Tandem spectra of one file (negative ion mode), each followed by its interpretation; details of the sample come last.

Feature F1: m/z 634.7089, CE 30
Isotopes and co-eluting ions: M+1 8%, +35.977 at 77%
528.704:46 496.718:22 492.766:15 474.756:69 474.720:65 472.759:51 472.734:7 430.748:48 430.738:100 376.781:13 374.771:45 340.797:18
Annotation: Likely inorganic or metal-containing ion. This scan alone may not settle the call. Estimated probability 0.78. Retention time: 324 s.

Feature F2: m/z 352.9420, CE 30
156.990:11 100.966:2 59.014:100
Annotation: Likely salt cluster ion: C6H12O10PK2-. Estimated probability 0.96. The spectrum may be mixed. Retention time: 326 s.

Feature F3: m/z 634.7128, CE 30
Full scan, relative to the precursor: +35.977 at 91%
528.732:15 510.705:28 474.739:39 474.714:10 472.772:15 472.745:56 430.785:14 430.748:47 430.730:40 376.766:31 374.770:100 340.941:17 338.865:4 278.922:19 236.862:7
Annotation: Likely inorganic or metal-containing ion. This scan alone may not settle the call. Estimated probability 0.78. Retention time: 327 s.

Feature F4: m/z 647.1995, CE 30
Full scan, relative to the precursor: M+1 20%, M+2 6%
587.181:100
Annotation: Best ion formula, uncertain: C24H39O20-. This ion alone may not settle the call. Estimated probability 0.58. Retention time: 330 s.
Peaks: 587.181: C22H35O18- (loss of C2H4O2)

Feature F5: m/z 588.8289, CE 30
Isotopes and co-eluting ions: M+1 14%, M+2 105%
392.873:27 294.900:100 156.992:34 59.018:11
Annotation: Likely salt cluster ion: C8H7O14ClF3Na4K2-. Estimated probability 0.64. Retention time: 325 s.

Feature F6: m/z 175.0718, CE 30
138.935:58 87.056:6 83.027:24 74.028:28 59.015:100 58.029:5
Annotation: Composition C6H11N2O4-; not identified further. This scan alone may not settle the call. Some main peaks are unassigned, so the spectrum may be mixed. The spectrum may be mixed. Retention time: 332 s.

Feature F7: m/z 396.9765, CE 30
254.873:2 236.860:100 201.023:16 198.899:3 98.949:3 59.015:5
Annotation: Likely inorganic or metal-containing ion. Estimated probability 0.80. The spectrum may be mixed. Retention time: 329 s.

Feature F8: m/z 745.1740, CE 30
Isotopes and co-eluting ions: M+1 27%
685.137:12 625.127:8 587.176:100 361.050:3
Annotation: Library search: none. Tentative formulas, best first: C33H33N2O18- 0.19. Retention time: 331 s.

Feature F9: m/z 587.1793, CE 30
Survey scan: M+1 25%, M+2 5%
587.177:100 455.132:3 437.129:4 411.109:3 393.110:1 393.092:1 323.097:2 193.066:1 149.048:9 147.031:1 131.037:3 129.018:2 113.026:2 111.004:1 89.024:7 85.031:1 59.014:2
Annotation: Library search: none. No formula scored well. Low-mass fragments fit 89.024 C3H5O3-, 59.014 C2H3O2-. Possible markers: 89.024 (lactate). Retention time: 330 s.

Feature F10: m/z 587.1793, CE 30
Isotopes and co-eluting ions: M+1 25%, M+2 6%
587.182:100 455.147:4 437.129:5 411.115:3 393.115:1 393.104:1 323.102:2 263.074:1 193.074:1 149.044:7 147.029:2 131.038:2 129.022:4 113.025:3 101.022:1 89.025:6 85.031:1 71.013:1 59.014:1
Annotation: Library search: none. No formula scored well. Neutral losses: C12H20O10 to 263.074. Low-mass fragments fit 89.025 C3H5O3-, 71.013 C3H3O2-, 59.014 C2H3O2-. Possible markers: 89.025 (lactate). Retention time: 335 s.

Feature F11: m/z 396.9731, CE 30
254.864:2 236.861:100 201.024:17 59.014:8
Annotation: Likely inorganic or metal-containing ion. Estimated probability 0.80. The spectrum may be mixed. Retention time: 325 s.

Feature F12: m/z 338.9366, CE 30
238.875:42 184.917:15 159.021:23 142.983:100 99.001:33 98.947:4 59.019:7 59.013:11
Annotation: Likely inorganic or metal-containing ion. This scan alone may not settle the call. Estimated probability 0.78. The spectrum may be mixed. Retention time: 324 s.

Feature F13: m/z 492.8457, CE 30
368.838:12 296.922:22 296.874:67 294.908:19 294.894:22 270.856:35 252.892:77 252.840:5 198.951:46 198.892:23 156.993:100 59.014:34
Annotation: Likely inorganic or metal-containing ion. Estimated probability 0.80. Retention time: 329 s.

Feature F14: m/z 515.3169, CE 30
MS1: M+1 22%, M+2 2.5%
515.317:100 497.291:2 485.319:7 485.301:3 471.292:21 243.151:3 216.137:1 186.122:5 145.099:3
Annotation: Best ion formula, uncertain: C23H43N6O7-. Estimated probability 0.61. Retention time: 335 s.
Peaks: 145.099: C6H13N2O2- | 243.151: C15H19N2O- | 471.292: C21H39N6O6- (loss of C2H4O) | 515.317: C23H43N6O7- precursor

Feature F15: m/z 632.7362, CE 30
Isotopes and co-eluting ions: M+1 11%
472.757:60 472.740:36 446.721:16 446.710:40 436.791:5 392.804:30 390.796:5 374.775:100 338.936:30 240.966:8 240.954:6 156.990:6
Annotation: Likely inorganic or metal-containing ion. Estimated probability 0.80. Retention time: 329 s.

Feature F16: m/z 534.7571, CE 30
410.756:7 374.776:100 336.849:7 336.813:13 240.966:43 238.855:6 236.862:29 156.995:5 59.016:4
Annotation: Likely inorganic or metal-containing ion. Estimated probability 0.80. Retention time: 327 s.

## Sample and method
Study organism: Galaxea fascicularis, Clavularia inflata
Instrument: ABI Sciex 6600 TripleTOF
Treatment: heat stress (33 °C)
Method: HILIC, negative mode
Material: whole coral holobiont
Time: 72 h
Dataset: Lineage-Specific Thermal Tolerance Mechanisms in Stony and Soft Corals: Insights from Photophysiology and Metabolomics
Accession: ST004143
